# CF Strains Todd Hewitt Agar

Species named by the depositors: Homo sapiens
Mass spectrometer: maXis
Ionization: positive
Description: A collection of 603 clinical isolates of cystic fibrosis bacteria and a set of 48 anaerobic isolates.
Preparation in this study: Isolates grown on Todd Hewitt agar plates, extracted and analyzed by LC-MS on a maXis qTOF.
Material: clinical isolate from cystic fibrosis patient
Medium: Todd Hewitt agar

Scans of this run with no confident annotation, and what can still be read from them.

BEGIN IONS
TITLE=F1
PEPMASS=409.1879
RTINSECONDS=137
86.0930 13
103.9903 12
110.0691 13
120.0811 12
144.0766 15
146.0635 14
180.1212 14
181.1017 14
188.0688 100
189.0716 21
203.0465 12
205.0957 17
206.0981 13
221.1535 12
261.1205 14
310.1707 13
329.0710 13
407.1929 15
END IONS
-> Ion C22H25N4O4+, likely [M+H]+ of C22H24N4O4; structure open. A better scan would help confirm this. Confidence 0.74.
Assigned peaks: m/z 120.0811 C8H10N+ | m/z 144.0766 C5H10N3O2+ | m/z 181.1017 C14H13+ | m/z 205.0957 C11H13N2O2+ | m/z 221.1535 C14H21O2+ | m/z 261.1205 C14H17N2O3+

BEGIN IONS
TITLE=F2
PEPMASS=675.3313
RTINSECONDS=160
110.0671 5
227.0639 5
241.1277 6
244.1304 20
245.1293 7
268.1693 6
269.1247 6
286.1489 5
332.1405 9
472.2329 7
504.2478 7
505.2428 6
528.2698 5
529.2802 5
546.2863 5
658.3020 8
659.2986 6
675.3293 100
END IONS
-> Precursor loses NH3 to 658.3020, C5H7NO3 to 546.2863. Formula: undetermined. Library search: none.

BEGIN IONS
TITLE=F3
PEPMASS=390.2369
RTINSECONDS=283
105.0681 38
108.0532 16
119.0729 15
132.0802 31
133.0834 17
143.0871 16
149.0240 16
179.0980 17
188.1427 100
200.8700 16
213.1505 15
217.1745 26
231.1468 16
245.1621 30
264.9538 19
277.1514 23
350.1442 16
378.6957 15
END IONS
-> Fragments with one fitting formula: 132.0802 C9H10N+. Formula: undetermined. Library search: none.

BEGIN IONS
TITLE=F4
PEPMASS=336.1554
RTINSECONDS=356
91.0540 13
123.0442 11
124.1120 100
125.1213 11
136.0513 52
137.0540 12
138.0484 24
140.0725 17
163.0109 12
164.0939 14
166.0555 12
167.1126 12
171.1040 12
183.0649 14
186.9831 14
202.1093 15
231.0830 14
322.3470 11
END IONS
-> Fragments with one fitting formula: 124.1120 C8H14N+, 91.0540 C7H7+. Formula: undetermined. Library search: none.

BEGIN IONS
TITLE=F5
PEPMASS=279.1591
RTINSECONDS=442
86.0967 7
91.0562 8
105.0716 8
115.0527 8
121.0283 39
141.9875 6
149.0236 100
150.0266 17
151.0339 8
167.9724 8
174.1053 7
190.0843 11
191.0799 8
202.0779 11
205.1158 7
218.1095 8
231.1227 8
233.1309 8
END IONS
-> Ion C16H23O4+, likely [M+H]+ of C16H22O4; structure open. Likely class: Benzene and substituted derivatives. Confidence 0.89.
Ranked candidates for C16H22O4 [M+H]+: Dibutyl phthalate, CCCCOC(=O)c1ccccc1C(=O)OCCCC 19% | Diisobutyl phthalate, CC(C)COC(=O)c1ccccc1C(=O)OCC(C)C 4% | Butyl isobutyl phthalate, CCCCOC(=O)c1ccccc1C(=O)OCC(C)C 3% | other 74%
Assigned peaks: m/z 115.0527 C9H7+ | m/z 121.0283 C7H5O2+ | m/z 149.0236 C8H5O3+

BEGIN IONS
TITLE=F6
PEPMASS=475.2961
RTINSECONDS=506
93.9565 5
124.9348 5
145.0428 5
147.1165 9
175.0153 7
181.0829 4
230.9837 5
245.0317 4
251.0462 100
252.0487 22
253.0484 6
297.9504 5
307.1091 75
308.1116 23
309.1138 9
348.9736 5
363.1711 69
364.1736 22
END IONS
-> Tentatively bis(2,4-ditert-butylphenyl) hydrogen phosphate, CC(C)(C)c1ccc(OP(=O)(O)Oc2ccc(C(C)(C)C)cc2C(C)(C)C)c(C(C)(C)C)c1 (C28H43O4P, [M+H]+). Confidence 0.67.
Ranked candidates for C28H43O4P [M+H]+: bis(2,4-ditert-butylphenyl) hydrogen phosphate, CC(C)(C)c1ccc(OP(=O)(O)Oc2ccc(C(C)(C)C)cc2C(C)(C)C)c(C(C)(C)C)c1 67% | other 33%
Assigned peaks: m/z 147.1165 C11H15+ | m/z 175.0153 C6H8O4P+ | m/z 307.1091 C16H20O4P+ | m/z 363.1711 C20H28O4P+

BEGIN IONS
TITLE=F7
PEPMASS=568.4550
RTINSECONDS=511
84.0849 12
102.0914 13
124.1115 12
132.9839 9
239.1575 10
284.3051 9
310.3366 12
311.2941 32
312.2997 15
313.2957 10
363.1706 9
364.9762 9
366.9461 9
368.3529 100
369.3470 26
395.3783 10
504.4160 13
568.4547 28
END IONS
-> Ion C33H62NO6+, likely [M+H]+ of C33H61NO6; structure open. A better scan would help confirm this. Confidence 0.81.
Ranked candidates for C33H61NO6 [M+H]+: CCCCCCCCCCCCCCCCCC(=O)OCCN1C(C)(C)CC(OC(=O)CCC(=O)O)CC1(C)C (in silico) 18% | other 82%
Assigned peaks: m/z 102.0914 C5H12NO+ | m/z 124.1115 C8H14N+ | m/z 311.2941 C20H39O2+ | m/z 368.3529 C23H46NO2+ | m/z 568.4547 C33H62NO6+ (precursor)

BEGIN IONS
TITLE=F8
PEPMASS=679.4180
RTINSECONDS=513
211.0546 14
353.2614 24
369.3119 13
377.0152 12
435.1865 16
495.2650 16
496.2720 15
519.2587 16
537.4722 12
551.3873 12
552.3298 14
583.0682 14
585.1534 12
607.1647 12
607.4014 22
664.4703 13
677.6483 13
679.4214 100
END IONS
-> Tentative composition C39H60NaO8+. This ion alone may not settle the call.

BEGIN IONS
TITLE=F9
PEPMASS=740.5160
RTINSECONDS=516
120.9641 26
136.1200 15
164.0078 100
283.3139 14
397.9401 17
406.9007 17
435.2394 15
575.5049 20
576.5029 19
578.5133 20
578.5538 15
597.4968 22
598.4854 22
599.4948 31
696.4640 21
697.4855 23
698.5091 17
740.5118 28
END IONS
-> Ion C39H76NNaO8P+, likely [M+Na]+ of C39H76NO8P; structure open. A better scan would help confirm this. Confidence 0.75.
Assigned peaks: m/z 164.0078 C2H8NNaO4P+ | m/z 575.5049 C37H67O4+ | m/z 598.4854 C38H64NO4+ | m/z 740.5118 C39H76NNaO8P+ (precursor)

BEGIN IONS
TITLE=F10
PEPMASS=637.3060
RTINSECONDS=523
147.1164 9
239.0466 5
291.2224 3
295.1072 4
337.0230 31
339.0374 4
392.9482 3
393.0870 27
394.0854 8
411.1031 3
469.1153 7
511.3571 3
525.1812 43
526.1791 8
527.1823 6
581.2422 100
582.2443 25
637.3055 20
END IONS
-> Tentative composition C33H51O8P2+. Confidence 0.58.
Ranked candidates for C33H50O8P2 [M+H]+: CC(C)(C)c1ccc(OP2(=O)OCC3(CO2)COP(=O)(Oc2ccc(C(C)(C)C)cc2C(C)(C)C)OC3)c(C(C)(C)C)c1 47% | other 53%
Assigned peaks: m/z 147.1164 C11H15+ | m/z 393.0870 C15H23O8P2+ | m/z 469.1153 C21H27O8P2+ | m/z 525.1812 C25H35O8P2+ | m/z 581.2422 C29H43O8P2+ | m/z 637.3055 C33H51O8P2+ (precursor)

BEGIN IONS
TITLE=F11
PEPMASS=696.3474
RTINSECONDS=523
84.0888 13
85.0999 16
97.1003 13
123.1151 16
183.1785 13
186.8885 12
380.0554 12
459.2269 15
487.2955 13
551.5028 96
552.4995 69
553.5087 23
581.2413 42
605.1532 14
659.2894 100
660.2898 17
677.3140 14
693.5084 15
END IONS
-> Fragments with one fitting formula: 97.1003 C7H13+, 85.0999 C6H13+. Formula: undetermined. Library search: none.

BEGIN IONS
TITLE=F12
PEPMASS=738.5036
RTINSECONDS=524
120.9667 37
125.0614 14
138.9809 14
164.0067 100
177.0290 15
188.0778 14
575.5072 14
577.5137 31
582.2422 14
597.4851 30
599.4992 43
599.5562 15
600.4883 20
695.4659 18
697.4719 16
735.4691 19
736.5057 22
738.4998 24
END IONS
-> Tentative composition C39H74NNaO8P+. Likely class: Glycerophospholipids. Confidence 0.75.
Assigned peaks: m/z 164.0067 C2H8NNaO4P+ | m/z 599.4992 C37H68NaO4+ | m/z 695.4659 C37H69NaO8P+ | m/z 697.4719 C37H71NaO8P+ | m/z 738.4998 C39H74NNaO8P+ (precursor)

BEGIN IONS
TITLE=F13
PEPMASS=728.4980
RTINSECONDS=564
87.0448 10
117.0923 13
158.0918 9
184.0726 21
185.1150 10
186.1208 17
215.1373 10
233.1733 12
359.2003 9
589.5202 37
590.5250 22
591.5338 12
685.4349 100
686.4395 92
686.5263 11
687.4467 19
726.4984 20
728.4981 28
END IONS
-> Fragments with one fitting formula: 87.0448 C4H7O2+. Formula: undetermined. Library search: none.

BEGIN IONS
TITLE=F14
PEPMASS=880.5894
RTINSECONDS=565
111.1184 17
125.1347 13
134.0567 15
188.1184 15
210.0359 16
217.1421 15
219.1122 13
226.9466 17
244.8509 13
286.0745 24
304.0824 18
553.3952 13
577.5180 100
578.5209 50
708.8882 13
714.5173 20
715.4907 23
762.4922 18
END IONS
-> Tentative composition C45H87NO13P+. Confidence 0.71.
Assigned peaks: m/z 217.1421 C11H21O4+ | m/z 219.1122 C10H20O3P+ | m/z 304.0824 C15H14NO6+ | m/z 577.5180 C37H69O4+ | m/z 578.5209 C33H73NO4P+

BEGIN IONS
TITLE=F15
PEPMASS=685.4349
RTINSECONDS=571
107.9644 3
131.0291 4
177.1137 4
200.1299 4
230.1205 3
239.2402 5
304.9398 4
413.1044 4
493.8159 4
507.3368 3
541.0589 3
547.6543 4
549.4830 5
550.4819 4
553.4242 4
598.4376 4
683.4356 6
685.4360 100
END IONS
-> Ion formula C42H63NaO4P+; adduct and structure open. This ion alone may not settle the call.

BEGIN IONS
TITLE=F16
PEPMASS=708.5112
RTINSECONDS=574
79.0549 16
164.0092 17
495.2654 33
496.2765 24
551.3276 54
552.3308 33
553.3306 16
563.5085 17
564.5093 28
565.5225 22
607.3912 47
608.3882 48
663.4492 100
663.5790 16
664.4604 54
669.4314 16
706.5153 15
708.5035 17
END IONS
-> Precursor loses C2H7N to 663.4492. Fragments with one fitting formula: 79.0549 C6H7+. Formula: undetermined. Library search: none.

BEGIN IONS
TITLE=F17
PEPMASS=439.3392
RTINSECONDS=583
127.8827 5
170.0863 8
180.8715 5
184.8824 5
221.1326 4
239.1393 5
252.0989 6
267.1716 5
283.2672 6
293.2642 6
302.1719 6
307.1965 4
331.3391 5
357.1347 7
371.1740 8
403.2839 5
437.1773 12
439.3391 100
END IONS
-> Tentative composition C24H48NaO5+. This ion alone may not settle the call.

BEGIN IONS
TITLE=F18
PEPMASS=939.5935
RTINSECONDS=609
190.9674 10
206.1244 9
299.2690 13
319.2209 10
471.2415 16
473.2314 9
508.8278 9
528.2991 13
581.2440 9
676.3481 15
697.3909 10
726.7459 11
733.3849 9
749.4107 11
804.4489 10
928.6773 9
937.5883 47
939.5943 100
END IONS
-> Tentative composition C56H84NaO10+. This ion alone may not settle the call.

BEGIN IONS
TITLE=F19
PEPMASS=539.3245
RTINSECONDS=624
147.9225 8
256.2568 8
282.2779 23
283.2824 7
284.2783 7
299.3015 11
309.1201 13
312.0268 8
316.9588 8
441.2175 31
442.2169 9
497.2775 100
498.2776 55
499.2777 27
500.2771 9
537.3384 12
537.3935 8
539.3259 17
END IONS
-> Ion C31H49NaO4P+, likely [M+Na]+ of C31H49O4P; structure open. Likely class: Organic phosphoric acids and derivatives. This ion alone may not settle the call. Confidence 0.87.
Assigned peaks: m/z 309.1201 C14H23NaO4P+ | m/z 441.2175 C24H35NaO4P+ | m/z 497.2775 C28H43NaO4P+ | m/z 539.3259 C31H49NaO4P+ (precursor)

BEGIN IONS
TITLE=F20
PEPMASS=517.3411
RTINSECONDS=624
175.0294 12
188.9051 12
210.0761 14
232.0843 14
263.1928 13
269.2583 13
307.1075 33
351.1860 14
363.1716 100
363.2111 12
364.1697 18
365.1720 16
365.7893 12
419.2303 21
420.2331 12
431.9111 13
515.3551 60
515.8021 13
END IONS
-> Tentative composition C31H50O4P+. A better scan would help confirm this. Some main peaks are unassigned, so the spectrum may be mixed.

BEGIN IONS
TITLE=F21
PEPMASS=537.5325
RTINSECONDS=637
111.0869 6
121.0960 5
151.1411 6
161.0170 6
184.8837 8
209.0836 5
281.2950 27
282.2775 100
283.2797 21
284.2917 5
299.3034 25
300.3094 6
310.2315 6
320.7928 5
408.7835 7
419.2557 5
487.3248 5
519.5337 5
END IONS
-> Tentative composition C34H69N2O2+. A better scan would help confirm this. Confidence 0.82.
Ranked candidates for C34H68N2O2 [M+H]+: N-[2-(hexadecanoylamino)ethyl]hexadecanamide, CCCCCCCCCCCCCCCC(=O)NCCNC(=O)CCCCCCCCCCCCCCC 21% | 2-hexyl-N-[2-(2-hexyldecanoylamino)ethyl]decanamide, CCCCCCCCC(CCCCCC)C(=O)NCCNC(=O)C(CCCCCC)CCCCCCCC 4% | other 75%
Assigned peaks: m/z 121.0960 C4H13N2O2+ | m/z 281.2950 C18H37N2+ | m/z 282.2775 C18H36NO+ | m/z 284.2917 C18H38NO+ | m/z 299.3034 C18H39N2O+

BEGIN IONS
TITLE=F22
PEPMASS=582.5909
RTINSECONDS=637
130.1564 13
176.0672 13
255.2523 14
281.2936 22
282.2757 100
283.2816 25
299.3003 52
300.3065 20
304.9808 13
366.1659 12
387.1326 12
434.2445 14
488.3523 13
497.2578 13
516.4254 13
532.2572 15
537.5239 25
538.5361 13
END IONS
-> Tentative composition C36H76N3O2+. This ion alone may not settle the call. Some main peaks are unassigned, so the spectrum may be mixed.

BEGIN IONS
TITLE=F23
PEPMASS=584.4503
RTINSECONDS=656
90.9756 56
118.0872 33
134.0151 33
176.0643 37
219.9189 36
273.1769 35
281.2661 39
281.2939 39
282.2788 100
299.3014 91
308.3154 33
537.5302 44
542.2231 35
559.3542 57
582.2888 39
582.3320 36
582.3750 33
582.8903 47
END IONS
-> Fragments with one fitting formula: 118.0872 C5H12NO2+. Formula: undetermined. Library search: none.

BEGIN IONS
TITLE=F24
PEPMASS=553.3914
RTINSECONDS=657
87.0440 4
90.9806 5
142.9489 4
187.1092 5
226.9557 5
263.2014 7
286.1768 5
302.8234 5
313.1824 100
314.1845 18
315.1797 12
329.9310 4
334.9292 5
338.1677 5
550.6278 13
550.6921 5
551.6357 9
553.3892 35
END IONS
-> Tentative composition C33H54NaO5+. A better scan would help confirm this.

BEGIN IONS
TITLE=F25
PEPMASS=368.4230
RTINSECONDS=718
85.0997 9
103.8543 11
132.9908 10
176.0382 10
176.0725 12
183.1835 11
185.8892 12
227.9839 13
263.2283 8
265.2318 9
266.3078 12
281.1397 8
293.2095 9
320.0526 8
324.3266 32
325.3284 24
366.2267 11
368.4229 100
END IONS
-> Tentative composition C25H54N+. A better scan would help confirm this. Some main peaks are unassigned, so the spectrum may be mixed.
